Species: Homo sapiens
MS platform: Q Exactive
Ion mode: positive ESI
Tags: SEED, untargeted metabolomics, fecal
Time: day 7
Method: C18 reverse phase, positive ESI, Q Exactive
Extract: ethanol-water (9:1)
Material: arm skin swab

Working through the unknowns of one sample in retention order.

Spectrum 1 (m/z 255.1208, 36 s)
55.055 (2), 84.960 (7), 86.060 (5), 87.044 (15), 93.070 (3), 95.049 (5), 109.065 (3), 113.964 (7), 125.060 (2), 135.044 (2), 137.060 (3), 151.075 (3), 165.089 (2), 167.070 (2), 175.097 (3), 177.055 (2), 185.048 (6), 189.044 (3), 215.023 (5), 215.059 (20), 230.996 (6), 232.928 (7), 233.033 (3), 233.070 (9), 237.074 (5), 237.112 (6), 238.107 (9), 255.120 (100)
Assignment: Ion formula probably C11H20NaO5+.

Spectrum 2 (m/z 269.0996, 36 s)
59.050 (1, C3H7O+), 81.070 (2, C6H9+), 85.029 (2, C4H5O2+), 87.044 (6, C4H7O2+), 95.049 (1, C6H7O+), 97.065 (2, C6H9O+), 98.060 (1), 99.044 (2, C5H7O2+), 109.065 (1, C7H9O+), 113.060 (2, C6H9O2+), 121.064 (1, C8H9O+), 123.081 (1), 145.101 (1), 167.071 (10, C9H11O3+), 169.050 (1, C8H9O4+), 175.097 (5, C8H15O4+ loss of C3H3NaO2), 181.050 (1, C9H9O4+ loss of C2H9NaO2), 201.044 (4), 225.076 (2), 229.038 (2), 237.074 (1, C10H14NaO5+ loss of CH4O), 239.090 (2, C10H16NaO5+ loss of CH2O), 245.033 (1), 251.056 (1), 251.089 (2, C11H16NaO5+ loss of H2O), 251.127 (1), 252.093 (1), 269.100 (100, precursor)
Assignment: Ion formula probably C11H18NaO6+. A better scan would help confirm this. Estimated probability 0.80.

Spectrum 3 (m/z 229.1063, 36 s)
71.050 (14, C4H7O+), 81.070 (19, C6H9+), 85.065 (27, C5H9O+), 93.070 (14, C7H9+), 95.049 (23, C6H7O+), 95.086 (19, C7H11+), 97.065 (15, C6H9O+), 99.044 (19, C5H7O2+), 107.086 (13, C8H11+), 109.065 (23, C7H9O+), 121.101 (15), 123.044 (22, C7H7O2+), 123.080 (20), 125.060 (15, C7H9O2+), 141.055 (13, C7H9O3+ loss of C4H8O2), 147.081 (16, C10H11O+ loss of CH6O4), 149.097 (17), 151.039 (18, C8H7O3+ loss of C3H10O2), 151.076 (24, C9H11O2+ loss of C2H6O3), 165.091 (18, C10H13O2+ loss of CH2O2 + H2O), 167.071 (83, C9H11O3+ loss of C2H6O2), 167.107 (27, C10H15O2+ loss of CH2O3), 170.081 (22), 193.087 (26, C11H13O3+ loss of 2 H2O), 201.044 (38), 211.096 (20, C11H15O4+ loss of H2O), 219.054 (22), 229.105 (100, precursor)
Assignment: Likely formula C11H16O5 ([M+H]+, ion C11H17O5+). A better scan would help confirm this. Estimated probability 0.76.

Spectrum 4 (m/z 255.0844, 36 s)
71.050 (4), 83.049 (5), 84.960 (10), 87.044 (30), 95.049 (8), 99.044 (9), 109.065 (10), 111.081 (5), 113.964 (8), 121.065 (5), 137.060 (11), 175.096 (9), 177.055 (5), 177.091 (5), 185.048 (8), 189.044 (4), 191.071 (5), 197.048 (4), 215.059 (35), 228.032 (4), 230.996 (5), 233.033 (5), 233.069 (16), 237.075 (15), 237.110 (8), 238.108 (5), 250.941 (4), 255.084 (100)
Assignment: Composition C10H16NaO6+; not identified further. A better scan would help confirm this.

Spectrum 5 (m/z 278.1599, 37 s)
71.050 (11, C4H7O+), 83.049 (27, C5H7O+), 87.044 (30, C4H7O2+), 93.070 (20, C7H9+), 95.049 (38, C6H7O+), 95.086 (10, C7H11+), 97.065 (28, C6H9O+), 99.044 (32, C5H7O2+), 101.060 (18, C5H9O2+), 109.065 (33, C7H9O+), 111.080 (10, C7H11O+), 113.060 (23, C6H9O2+), 119.086 (10, C9H11+), 123.044 (36, C7H7O2+), 125.060 (16, C7H9O2+), 127.076 (10, C7H11O2+), 139.076 (21, C8H11O2+), 149.024 (74, C8H5O3+), 165.091 (40, C10H13O2+), 167.107 (10, C10H15O2+), 172.097 (11, C8H14NO3+), 195.101 (44, C11H15O3+ loss of CH9NO3), 197.117 (10, C11H17O3+ loss of CH7NO3), 207.102 (60, C12H15O3+ loss of H9NO3), 219.057 (100), 225.113 (40, C12H17O4+ loss of 2 H2O + NH3), 243.122 (33, C12H19O5+ loss of H2O + NH3), 259.115 (71)
Assignment: Ion formula probably C12H24NO6+. A better scan would help confirm this. Estimated probability 0.72.

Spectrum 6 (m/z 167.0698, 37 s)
55.018 (9, C3H3O+), 79.055 (25, C6H7+ loss of C3H4O3), 81.070 (16, C6H9+ loss of C3H2O3), 84.960 (94), 85.029 (13, C4H5O2+ loss of C5H6O), 85.065 (25, C5H9O+ loss of C4H2O2), 91.054 (13, C7H7+ loss of C2H4O3), 93.070 (27, C7H9+ loss of C2H2O3), 95.049 (13, C6H7O+ loss of C3H4O2), 95.086 (9, C7H11+ loss of C2O3), 97.065 (11, C6H9O+ loss of C3H2O2), 102.970 (19), 107.049 (18, C7H7O+ loss of C2H4O2), 107.086 (31), 109.065 (40, C7H9O+ loss of C2H2O2), 110.060 (10), 121.065 (43, C8H9O+ loss of CH2O2), 121.101 (15), 123.044 (14, C7H7O2+ loss of C2H4O), 123.081 (11), 125.060 (23, C7H9O2+ loss of C2H2O), 125.096 (16), 131.086 (10), 139.076 (10, C8H11O2+ loss of CO), 140.071 (11), 149.060 (34, C9H9O2+ loss of H2O), 149.096 (16), 167.070 (100, precursor)
Assignment: Composition C9H11O3+; not identified further. Estimated probability 0.92.

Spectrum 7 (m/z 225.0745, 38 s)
67.055 (4, C5H7+), 71.050 (4, C4H7O+), 81.070 (6, C6H9+), 91.054 (4, C7H7+), 95.049 (8, C6H7O+), 97.065 (5, C6H9O+), 99.044 (7, C5H7O2+), 105.070 (5, C8H9+), 109.065 (7, C7H9O+), 119.086 (4), 121.065 (6, C8H9O+), 123.081 (5), 130.979 (4), 133.101 (4), 135.080 (5), 137.060 (4, C8H9O2+ loss of CH5NaO3), 137.096 (4), 139.076 (10, C8H11O2+ loss of CH3NaO3), 155.975 (5), 161.096 (5), 165.055 (6, C9H9O3+ loss of H5NaO2), 165.091 (5), 167.070 (7, C9H11O3+ loss of H3NaO2), 203.000 (6), 206.079 (21), 207.100 (13), 207.138 (7), 225.075 (100, precursor)
Assignment: Likely formula C9H14O5 ([M+Na]+, ion C9H14NaO5+). A better scan would help confirm this. Estimated probability 0.72.

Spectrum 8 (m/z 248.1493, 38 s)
85.065 (37, C5H9O+), 95.049 (22, C6H7O+), 95.086 (19, C7H11+), 97.065 (23, C6H9O+), 99.044 (22, C5H7O2+), 107.086 (24, C8H11+), 109.065 (42, C7H9O+), 115.075 (21, C6H11O2+), 121.101 (27), 123.081 (20), 125.060 (24, C7H9O2+), 127.076 (25, C7H11O2+), 149.096 (17), 151.075 (21, C9H11O2+ loss of C2H11NO3), 155.071 (16, C8H11O3+ loss of C3H11NO2), 155.107 (24, C9H15O2+ loss of C2H7NO3), 167.070 (21, C9H11O3+ loss of C2H11NO2), 167.107 (75, C10H15O2+ loss of CH7NO3), 177.091 (18, C11H13O2+ loss of H9NO3), 184.097 (19, C9H14NO3+ loss of C2H8O2), 185.081 (19, C9H13O4+ loss of C2H9NO), 185.118 (39, C10H17O3+ loss of CH5NO2), 195.102 (39, C11H15O3+ loss of 2 H2O + NH3), 201.043 (21), 213.076 (22), 213.112 (18, C11H17O4+ loss of H2O + NH3), 215.090 (100), 219.054 (21)
Assignment: Likely formula C11H18O5 ([M+NH4]+, ion C11H22NO5+). Estimated probability 0.98.
